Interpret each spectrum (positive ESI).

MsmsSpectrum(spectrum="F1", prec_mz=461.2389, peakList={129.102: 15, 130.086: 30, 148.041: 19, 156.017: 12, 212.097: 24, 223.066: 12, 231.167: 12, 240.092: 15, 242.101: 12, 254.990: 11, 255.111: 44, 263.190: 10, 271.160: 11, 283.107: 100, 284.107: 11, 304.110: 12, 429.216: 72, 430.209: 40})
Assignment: Fragments with one fitting formula: 130.086 C6H12NO2+, 129.102 C6H13N2O+. tR 2.5 min.

MsmsSpectrum(spectrum="F2", prec_mz=332.2170, peakList={86.096: (19, "C5H12N+"), 102.091: (10, "C5H12NO+"), 129.106: 7, 132.098: 15, 136.083: 9, 141.095: 8, 145.061: (14, "C5H9N2O3+"), 166.863: 7, 173.128: (100, "C8H17N2O2+"), 185.066: 6, 201.124: 50, 202.927: 7, 254.073: 7, 278.060: 13, 292.069: 11, 293.980: 8, 303.098: 7, 332.214: (11, "C15H30N3O5+ precursor")})
Assignment: Likely formula C15H29N3O5 ([M+H]+, ion C15H30N3O5+). tR 2.2 min.
Candidates for C15H29N3O5 [M+H]+, with the chance of each: Ser-Leu-Leu, CC(C)CC(NC(=O)C(CC(C)C)NC(=O)C(N)CO)C(=O)O: 0.20; Ser-Ile-Ile, CCC(C)C(NC(=O)C(NC(=O)C(N)CO)C(C)CC)C(=O)O: 0.13; Thr-Val-Leu, CC(C)CC(NC(=O)C(NC(=O)C(N)C(C)O)C(C)C)C(=O)O: 0.08; Ser-Ile-Leu, CCC(C)C(NC(=O)C(N)CO)C(=O)NC(CC(C)C)C(=O)O: 0.08; Ser-Leu-Ile, CCC(C)C(NC(=O)C(CC(C)C)NC(=O)C(N)CO)C(=O)O: 0.07; none of these: 0.44

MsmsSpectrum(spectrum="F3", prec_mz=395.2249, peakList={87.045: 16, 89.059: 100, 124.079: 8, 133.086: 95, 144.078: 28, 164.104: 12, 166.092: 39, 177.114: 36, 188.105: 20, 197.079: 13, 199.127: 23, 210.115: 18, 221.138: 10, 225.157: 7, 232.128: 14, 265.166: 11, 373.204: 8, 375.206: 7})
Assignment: Fragments with one fitting formula: 133.086 C6H13O3+, 89.059 C4H9O2+. tR 3.1 min.

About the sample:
Organism or sample type: Homo sapiens
Acquired on: maXis 4G
Preparation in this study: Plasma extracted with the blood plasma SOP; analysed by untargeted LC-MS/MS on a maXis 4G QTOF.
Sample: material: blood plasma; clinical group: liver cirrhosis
Dataset: Nobel twin study blood plasma
